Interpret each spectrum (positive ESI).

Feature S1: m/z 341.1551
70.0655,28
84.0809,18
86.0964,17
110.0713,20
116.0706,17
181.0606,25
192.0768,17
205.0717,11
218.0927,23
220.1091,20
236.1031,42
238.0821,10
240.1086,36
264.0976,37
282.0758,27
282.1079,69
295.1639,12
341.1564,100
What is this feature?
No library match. No formula scored well. By mass alone: 116.0706 C5H10NO2+, 110.0713 C5H8N3+, 86.0964 C5H12N+, 84.0809 C5H10N+, 70.0655 C4H8N+. Often a marker: 110.0713 (histidine immonium), 86.0964 (leucine or isoleucine immonium), 84.0809 (lysine or pipecolate immonium); isomers are possible. Observed at 0.6 min.

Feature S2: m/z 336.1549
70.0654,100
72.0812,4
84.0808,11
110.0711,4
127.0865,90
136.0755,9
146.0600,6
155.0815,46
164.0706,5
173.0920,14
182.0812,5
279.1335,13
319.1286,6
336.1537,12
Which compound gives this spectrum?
[M+H]+ of C16H21N3O5; probably Gly-Pro-Tyr, NCC(=O)N1CCCC1C(=O)NC(Cc1ccc(O)cc1)C(=O)O or a near isomer. Confidence 0.73. Observed at 0.6 min.
Peaks:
  70.0654 = C4H8N+
  84.0808 = C5H10N+
  127.0865 = C6H11N2O+
  136.0755 = C8H10NO+
  146.0600 = C9H8NO+ (loss of C7H14N2O4)
  155.0815 = C7H11N2O2+ (loss of C9H11NO3)
  164.0706 = C9H10NO2+ (loss of C7H12N2O3)
  173.0920 = C7H13N2O3+ (loss of C9H9NO2)
  182.0812 = C9H12NO3+ (loss of C7H10N2O2)
  279.1335 = C14H19N2O4+ (loss of C2H3NO)
  319.1286 = C16H19N2O5+ (loss of NH3)
  336.1537 = precursor
Ranked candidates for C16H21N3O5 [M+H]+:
  Gly-Pro-Tyr, NCC(=O)N1CCCC1C(=O)NC(Cc1ccc(O)cc1)C(=O)O: 0.73
  something else: 0.27

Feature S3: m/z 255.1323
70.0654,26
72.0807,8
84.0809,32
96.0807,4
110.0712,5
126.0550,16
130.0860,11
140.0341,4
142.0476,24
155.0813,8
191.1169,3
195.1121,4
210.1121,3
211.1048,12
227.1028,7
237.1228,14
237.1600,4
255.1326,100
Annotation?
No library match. No formula scored well. Precursor loses H2O to 237.1228, CH3NO to 210.1121, C2H4O2 to 195.1121, CH2O2 + H2O to 191.1169. By mass alone: 155.0813 C7H11N2O2+, 140.0341 C6H6NO3+, 130.0860 C6H12NO2+, 126.0550 C6H8NO2+, 110.0712 C5H8N3+, 96.0807 C6H10N+, 84.0809 C5H10N+, 72.0807 C4H10N+, 70.0654 C4H8N+. Often a marker: 84.0809 (lysine or pipecolate immonium), 70.0654 (proline immonium); isomers are possible. Observed at 0.6 min.

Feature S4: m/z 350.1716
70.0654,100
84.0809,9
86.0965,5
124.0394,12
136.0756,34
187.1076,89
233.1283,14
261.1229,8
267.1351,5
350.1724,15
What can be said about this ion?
Tentatively Tyr-Pro-Ala, CC(NC(=O)C1CCCN1C(=O)C(N)Cc1ccc(O)cc1)C(=O)O or a related isomer (C17H23N3O5, [M+H]+). Confidence 0.63. Observed at 0.6 min.
Peaks:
  70.0654 = C4H8N+
  84.0809 = C5H10N+
  86.0965 = C5H12N+
  124.0394 = C6H6NO2+
  136.0756 = C8H10NO+
  187.1076 = C8H15N2O3+ (loss of C9H9NO2)
  233.1283 = C13H17N2O2+ (loss of C4H7NO3)
  261.1229 = C14H17N2O3+ (loss of C3H7NO2)
  350.1724 = precursor
Ranked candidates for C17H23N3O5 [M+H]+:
  Tyr-Pro-Ala, CC(NC(=O)C1CCCN1C(=O)C(N)Cc1ccc(O)cc1)C(=O)O: 0.63
  something else: 0.37

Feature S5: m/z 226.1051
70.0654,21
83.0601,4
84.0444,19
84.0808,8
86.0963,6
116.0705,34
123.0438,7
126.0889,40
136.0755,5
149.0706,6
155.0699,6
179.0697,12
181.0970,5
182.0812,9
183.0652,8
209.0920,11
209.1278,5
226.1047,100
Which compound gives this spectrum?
Tentative composition C9H17NNaO4+. Confidence 0.54. Observed at 0.6 min.
Peaks:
  70.0654 = C4H8N+ (loss of C5H9NaO4)
  84.0444 = C4H6NO+ (loss of C5H11NaO3)
  84.0808 = C5H10N+ (loss of C4H7NaO4)
  86.0963 = C5H12N+ (loss of C4H5NaO4)
  116.0705 = C5H10NO2+ (loss of C4H7NaO2)
  123.0438 = C7H7O2+ (loss of C2H10NNaO2)
  126.0889 = C5H13NNaO+ (loss of C4H4O3)
  136.0755 = C8H10NO+ (loss of CH7NaO3)
  155.0699 = C8H11O3+ (loss of CH6NNaO)
  226.1047 = precursor
Ranked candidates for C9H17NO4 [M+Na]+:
  4-(5-hydroxypentylamino)-4-oxobutanoic acid, O=C(O)CCC(=O)NCCCCCO: 0.20
  something else: 0.80

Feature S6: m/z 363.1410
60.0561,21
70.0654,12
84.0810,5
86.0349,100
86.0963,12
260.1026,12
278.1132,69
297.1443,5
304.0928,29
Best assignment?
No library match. No formula scored well. By mass alone: 86.0963 C5H12N+, 70.0654 C4H8N+. Observed at 0.6 min.

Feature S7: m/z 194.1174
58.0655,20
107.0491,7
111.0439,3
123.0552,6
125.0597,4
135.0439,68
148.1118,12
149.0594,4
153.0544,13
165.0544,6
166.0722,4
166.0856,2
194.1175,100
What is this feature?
Tentatively (4-carboxyphenyl)methyl-trimethylazanium, C[N+](C)(C)Cc1ccc(C(=O)O)cc1 or a related isomer (C11H16NO2, [M]+). Confidence 0.51. Observed at 0.7 min.
Peaks:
  58.0655 = C3H8N+ (loss of C8H8O2)
  107.0491 = C7H7O+ (loss of C4H9NO)
  111.0439 = C6H7O2+ (loss of C5H9N)
  125.0597 = C7H9O2+ (loss of C4H7N)
  135.0439 = C8H7O2+ (loss of C3H9N)
  148.1118 = C10H14N+ (loss of CH2O2)
  149.0594 = C9H9O2+ (loss of C2H7N)
  194.1175 = precursor
Ranked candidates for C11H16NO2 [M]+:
  (4-carboxyphenyl)methyl-trimethylazanium, C[N+](C)(C)Cc1ccc(C(=O)O)cc1: 0.33
  (3-carboxyphenyl)methyl-trimethylazanium, C[N+](C)(C)Cc1cccc(C(=O)O)c1: 0.06
  something else: 0.61

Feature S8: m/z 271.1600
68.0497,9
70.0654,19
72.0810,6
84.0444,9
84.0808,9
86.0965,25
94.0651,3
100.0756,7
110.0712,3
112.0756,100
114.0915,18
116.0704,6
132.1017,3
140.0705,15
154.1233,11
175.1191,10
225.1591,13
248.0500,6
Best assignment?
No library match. No formula scored well. By mass alone: 114.0915 C6H12NO+, 112.0756 C6H10NO+, 100.0756 C5H10NO+, 86.0965 C5H12N+, 84.0808 C5H10N+, 84.0444 C4H6NO+, 72.0810 C4H10N+, 70.0654 C4H8N+, 68.0497 C4H6N+. Often a marker: 86.0965 (leucine or isoleucine immonium), 70.0654 (proline immonium); isomers are possible. Observed at 0.7 min.

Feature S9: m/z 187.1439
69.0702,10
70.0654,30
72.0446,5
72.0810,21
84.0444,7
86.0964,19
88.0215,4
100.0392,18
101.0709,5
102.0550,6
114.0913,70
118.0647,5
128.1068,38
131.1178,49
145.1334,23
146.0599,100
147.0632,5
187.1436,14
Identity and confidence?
Ion C9H19N2O2+, likely [M+H]+ of C9H18N2O2; structure open. Likely class: Carboxylic acids and derivatives. Confidence 0.88. Observed at 0.7 min.
Peaks:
  69.0702 = C5H9+ (loss of C4H10N2O2)
  70.0654 = C4H8N+ (loss of C5H11NO2)
  72.0446 = C3H6NO+ (loss of C6H13NO)
  72.0810 = C4H10N+ (loss of C5H9NO2)
  84.0444 = C4H6NO+ (loss of C5H13NO)
  86.0964 = C5H12N+ (loss of C4H7NO2)
  100.0392 = C4H6NO2+ (loss of C5H13N)
  101.0709 = C4H9N2O+ (loss of C5H10O)
  102.0550 = C4H8NO2+ (loss of C5H11N)
  114.0913 = C6H12NO+ (loss of C3H7NO)
  128.1068 = C7H14NO+ (loss of C2H5NO)
  131.1178 = C6H15N2O+ (loss of C3H4O)
  145.1334 = C7H17N2O+ (loss of C2H2O)
  187.1436 = precursor
Ranked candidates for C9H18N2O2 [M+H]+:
  N-(4-acetamidobutyl)propanamide, CCC(=O)NCCCCNC(C)=O (in silico): 0.15
  N-(5-acetamidopentyl)acetamide, CC(=O)NCCCCCNC(C)=O: 0.05
  something else: 0.80

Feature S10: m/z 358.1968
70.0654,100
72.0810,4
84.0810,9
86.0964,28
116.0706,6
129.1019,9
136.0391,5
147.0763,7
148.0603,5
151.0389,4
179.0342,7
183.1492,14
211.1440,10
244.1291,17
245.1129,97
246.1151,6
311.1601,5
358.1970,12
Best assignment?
Tentatively Ile-Pro-Glu, CCC(C)C(N)C(=O)N1CCCC1C(=O)NC(CCC(=O)O)C(=O)O or a related isomer (C16H27N3O6, [M+H]+). Confidence 0.52. Observed at 0.7 min.
Peaks:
  70.0654 = C4H8N+
  72.0810 = C4H10N+
  84.0810 = C5H10N+
  86.0964 = C5H12N+
  116.0706 = C5H10NO2+
  129.1019 = C6H13N2O+
  136.0391 = C7H6NO2+
  147.0763 = C5H11N2O3+
  148.0603 = C5H10NO4+
  179.0342 = C9H7O4+ (loss of C7H21N3O2)
  183.1492 = C10H19N2O+ (loss of C6H9NO5)
  211.1440 = C11H19N2O2+ (loss of C5H9NO4)
  244.1291 = C10H18N3O4+ (loss of C6H10O2)
  245.1129 = C10H17N2O5+ (loss of C6H11NO)
  311.1601 = C15H23N2O5+ (loss of CH5NO)
  358.1970 = precursor
Ranked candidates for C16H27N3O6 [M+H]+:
  Ile-Pro-Glu, CCC(C)C(N)C(=O)N1CCCC1C(=O)NC(CCC(=O)O)C(=O)O: 0.13
  Leu-Pro-Glu, CC(C)CC(N)C(=O)N1CCCC1C(=O)NC(CCC(=O)O)C(=O)O: 0.10
  something else: 0.77

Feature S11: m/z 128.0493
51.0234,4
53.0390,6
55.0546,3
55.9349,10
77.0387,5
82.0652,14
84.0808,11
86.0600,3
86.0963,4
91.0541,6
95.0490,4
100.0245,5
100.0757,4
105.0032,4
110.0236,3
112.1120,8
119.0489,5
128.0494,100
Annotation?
Composition C9H6N+; not identified further. Another ion of the same compound would help confirm this. Observed at 0.7 min.

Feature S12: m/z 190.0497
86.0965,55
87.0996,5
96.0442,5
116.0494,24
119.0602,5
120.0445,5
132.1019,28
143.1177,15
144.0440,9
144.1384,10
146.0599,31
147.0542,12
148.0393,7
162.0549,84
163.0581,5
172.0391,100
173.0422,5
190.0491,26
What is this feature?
Ion C10H8NO3+, likely [M+H]+ of C10H7NO3; structure open. Confidence 0.73. Observed at 0.7 min.
Peaks:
  116.0494 = C8H6N+ (loss of C2H2O3)
  120.0445 = C7H6NO+ (loss of C3H2O2)
  144.0440 = C9H6NO+ (loss of CH2O2)
  146.0599 = C9H8NO+ (loss of CO2)
  148.0393 = C8H6NO2+ (loss of C2H2O)
  162.0549 = C9H8NO2+ (loss of CO)
  172.0391 = C10H6NO2+ (loss of H2O)
  190.0491 = precursor

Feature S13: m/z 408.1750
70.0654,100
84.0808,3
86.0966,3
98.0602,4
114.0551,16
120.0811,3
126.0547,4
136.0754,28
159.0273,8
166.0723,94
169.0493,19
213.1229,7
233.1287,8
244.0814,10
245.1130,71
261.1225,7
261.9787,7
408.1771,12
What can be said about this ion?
Tentatively Tyr-Pro-Glu, NC(Cc1ccc(O)cc1)C(=O)N1CCCC1C(=O)NC(CCC(=O)O)C(=O)O or a related isomer (C19H25N3O7, [M+H]+). Confidence 0.50. Observed at 0.7 min.
Peaks:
  70.0654 = C4H8N+
  98.0602 = C5H8NO+
  114.0551 = C5H8NO2+
  136.0754 = C8H10NO+
  169.0493 = C8H9O4+
  213.1229 = C10H17N2O3+ (loss of C9H9NO4)
  233.1287 = C13H17N2O2+ (loss of C6H9NO5)
  244.0814 = C10H14NO6+ (loss of C9H12N2O)
  245.1130 = C10H17N2O5+ (loss of C9H9NO2)
  261.1225 = C14H17N2O3+ (loss of C5H9NO4)
  408.1771 = precursor
Ranked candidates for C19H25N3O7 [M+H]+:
  Tyr-Pro-Glu, NC(Cc1ccc(O)cc1)C(=O)N1CCCC1C(=O)NC(CCC(=O)O)C(=O)O: 0.27
  something else: 0.73

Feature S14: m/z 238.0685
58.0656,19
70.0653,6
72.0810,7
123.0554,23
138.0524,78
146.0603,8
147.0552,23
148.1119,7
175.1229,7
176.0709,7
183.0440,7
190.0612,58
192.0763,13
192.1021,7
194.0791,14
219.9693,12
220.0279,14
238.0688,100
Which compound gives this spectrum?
Composition C9H13NNaO5+; not identified further. Another ion of the same compound would help confirm this. Observed at 0.7 min.

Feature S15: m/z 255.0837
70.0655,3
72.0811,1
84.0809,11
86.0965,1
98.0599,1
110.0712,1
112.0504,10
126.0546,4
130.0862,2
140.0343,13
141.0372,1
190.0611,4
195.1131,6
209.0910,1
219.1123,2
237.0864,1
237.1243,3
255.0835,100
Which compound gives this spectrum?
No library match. No formula scored well. By mass alone: 126.0546 C6H8NO2+, 112.0504 C4H6N3O+, 110.0712 C5H8N3+, 98.0599 C5H8NO+, 84.0809 C5H10N+, 72.0811 C4H10N+, 70.0655 C4H8N+. Often a marker: 84.0809 (lysine or pipecolate immonium), 70.0655 (proline immonium); isomers are possible. Observed at 0.7 min.

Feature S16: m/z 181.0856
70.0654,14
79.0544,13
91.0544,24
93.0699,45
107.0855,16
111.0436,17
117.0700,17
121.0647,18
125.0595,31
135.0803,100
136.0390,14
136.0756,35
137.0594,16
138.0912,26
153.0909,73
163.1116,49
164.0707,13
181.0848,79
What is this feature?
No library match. No formula scored well. Precursor loses CO to 153.0909, CH2O2 to 135.0803, C2H4O2 to 121.0647, CH2O2 + H2O to 117.0700. By mass alone: 136.0756 C8H10NO+, 135.0803 C9H11O+, 125.0595 C7H9O2+, 121.0647 C8H9O+, 117.0700 C9H9+, 111.0436 C6H7O2+, 107.0855 C8H11+, 93.0699 C7H9+, 91.0544 C7H7+, 79.0544 C6H7+, 70.0654 C4H8N+. Often a marker: 136.0756 (tyrosine immonium), 91.0544 (benzyl or tropylium); isomers are possible. Observed at 0.8 min.

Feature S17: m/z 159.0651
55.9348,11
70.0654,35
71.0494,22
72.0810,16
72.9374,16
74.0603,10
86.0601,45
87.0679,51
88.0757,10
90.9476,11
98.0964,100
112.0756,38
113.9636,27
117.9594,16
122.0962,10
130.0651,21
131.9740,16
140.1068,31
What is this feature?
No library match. No formula scored well. By mass alone: 86.0601 C4H8NO+, 71.0494 C4H7O+. Observed at 0.8 min.

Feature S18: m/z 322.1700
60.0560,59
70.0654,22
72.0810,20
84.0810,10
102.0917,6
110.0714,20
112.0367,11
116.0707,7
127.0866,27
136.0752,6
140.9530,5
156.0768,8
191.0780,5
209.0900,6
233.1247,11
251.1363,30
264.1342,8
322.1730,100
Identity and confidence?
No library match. No formula scored well. By mass alone: 127.0866 C6H11N2O+, 116.0707 C5H10NO2+, 110.0714 C5H8N3+, 102.0917 C5H12NO+, 84.0810 C5H10N+, 72.0810 C4H10N+, 70.0654 C4H8N+. Often a marker: 110.0714 (histidine immonium), 84.0810 (lysine or pipecolate immonium), 70.0654 (proline immonium); isomers are possible. Observed at 0.8 min.

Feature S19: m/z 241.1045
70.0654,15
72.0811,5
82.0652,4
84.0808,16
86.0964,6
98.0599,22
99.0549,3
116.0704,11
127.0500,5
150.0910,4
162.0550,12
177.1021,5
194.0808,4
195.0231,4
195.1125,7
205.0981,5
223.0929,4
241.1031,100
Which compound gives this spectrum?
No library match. Tentative formulas, best first: C8H13N6O3+, score 0.27. By mass alone: 150.0910 C9H12NO+, 116.0704 C5H10NO2+, 99.0549 C4H7N2O+, 98.0599 C5H8NO+, 86.0964 C5H12N+, 84.0808 C5H10N+, 82.0652 C5H8N+, 72.0811 C4H10N+, 70.0654 C4H8N+. Often a marker: 86.0964 (leucine or isoleucine immonium), 84.0808 (lysine or pipecolate immonium), 70.0654 (proline immonium); isomers are possible. Observed at 0.8 min.

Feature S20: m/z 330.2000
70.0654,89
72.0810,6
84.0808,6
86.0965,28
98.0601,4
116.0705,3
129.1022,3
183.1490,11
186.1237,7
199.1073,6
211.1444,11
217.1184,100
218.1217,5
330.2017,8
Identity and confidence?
Tentatively Ile-Pro-Thr, CCC(C)C(N)C(=O)N1CCCC1C(=O)NC(C(=O)O)C(C)O or a related isomer (C15H27N3O5, [M+H]+). Likely class: Carboxylic acids and derivatives. Confidence 0.61. Observed at 0.8 min.
Peaks:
  70.0654 = C4H8N+
  72.0810 = C4H10N+
  84.0808 = C5H10N+
  86.0965 = C5H12N+
  183.1490 = C10H19N2O+ (loss of C5H9NO4)
  186.1237 = C8H16N3O2+ (loss of C7H12O3)
  199.1073 = C9H15N2O3+ (loss of C6H13NO2)
  211.1444 = C11H19N2O2+ (loss of C4H9NO3)
  217.1184 = C9H17N2O4+ (loss of C6H11NO)
  330.2017 = precursor
Ranked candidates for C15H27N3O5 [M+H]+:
  Ile-Pro-Thr, CCC(C)C(N)C(=O)N1CCCC1C(=O)NC(C(=O)O)C(C)O: 0.61
  Leu-Pro-Thr, CC(C)CC(N)C(=O)N1CCCC1C(=O)NC(C(=O)O)C(C)O: 0.12
  something else: 0.27

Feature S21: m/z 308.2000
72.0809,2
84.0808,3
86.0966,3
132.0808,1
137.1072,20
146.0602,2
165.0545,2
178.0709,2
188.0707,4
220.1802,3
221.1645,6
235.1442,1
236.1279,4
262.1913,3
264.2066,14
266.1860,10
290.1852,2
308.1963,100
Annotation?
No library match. No formula scored well. By mass alone: 132.0808 C9H10N+, 86.0966 C5H12N+, 84.0808 C5H10N+, 72.0809 C4H10N+. Often a marker: 84.0808 (lysine or pipecolate immonium); isomers are possible. Observed at 0.8 min.

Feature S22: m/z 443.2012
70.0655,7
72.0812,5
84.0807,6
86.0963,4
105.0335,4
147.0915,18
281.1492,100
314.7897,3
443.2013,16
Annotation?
Tentative composition C20H31N2O9+. Confidence 0.68. Observed at 0.8 min.
Peaks:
  70.0655 = C4H8N+
  72.0812 = C4H10N+
  84.0807 = C5H10N+
  86.0963 = C5H12N+
  105.0335 = C7H5O+
  147.0915 = C9H11N2+
  281.1492 = C14H21N2O4+ (loss of C6H10O5)
  443.2013 = precursor

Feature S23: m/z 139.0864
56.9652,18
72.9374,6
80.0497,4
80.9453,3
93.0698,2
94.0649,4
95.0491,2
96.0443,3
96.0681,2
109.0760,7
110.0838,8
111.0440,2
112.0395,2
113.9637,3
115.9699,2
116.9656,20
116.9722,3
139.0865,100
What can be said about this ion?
Tentative composition C7H11N2O+. The call may need more than this one scan. Observed at 0.8 min.

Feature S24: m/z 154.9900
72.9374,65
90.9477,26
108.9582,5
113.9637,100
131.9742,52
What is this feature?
Likely inorganic or metal-containing ion. Confidence 0.80. Observed at 0.9 min.

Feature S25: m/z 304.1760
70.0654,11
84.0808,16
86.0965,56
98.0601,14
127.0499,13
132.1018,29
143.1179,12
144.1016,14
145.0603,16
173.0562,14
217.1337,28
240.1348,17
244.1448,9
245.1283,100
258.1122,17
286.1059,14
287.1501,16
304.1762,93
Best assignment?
Tentatively N=C(N)NCCCC1NC(=O)C(Cc2ccccc2)NC1=O or a related isomer (C15H21N5O2, [M+H]+). Likely class: Carboxylic acids and derivatives. Confidence 0.70. Observed at 0.9 min.
Peaks:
  70.0654 = C4H8N+
  84.0808 = C5H10N+
  86.0965 = C5H12N+
  98.0601 = C5H8NO+
  127.0499 = C5H7N2O2+ (loss of C10H15N3)
  132.1018 = C6H14NO2+ (loss of C9H8N4)
  143.1179 = C7H15N2O+ (loss of C8H7N3O)
  144.1016 = C7H14NO2+ (loss of C8H8N4)
  217.1337 = C13H17N2O+ (loss of C2H5N3O)
  244.1448 = C14H18N3O+ (loss of CH4N2O)
  245.1283 = C14H17N2O2+ (loss of CH5N3)
  287.1501 = C15H19N4O2+ (loss of NH3)
  304.1762 = precursor
Ranked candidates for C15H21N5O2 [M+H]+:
  N=C(N)NCCCC1NC(=O)C(Cc2ccccc2)NC1=O: 0.70
  something else: 0.30

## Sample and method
Species: Homo sapiens
Instrument: Q Exactive
Preparation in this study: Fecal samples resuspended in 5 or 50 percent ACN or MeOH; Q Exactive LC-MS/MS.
Study design: A practice dataset for characterizing human fecal extracts. Feces were resuspended in different solvents (acetonitrile or methanol) at two concentrations (5 and 50), with solvent controls, blank injections, washes and a standard mix.
This injection: material: feces; extract: 5% methanol
Study: Fecal characterization test dataset
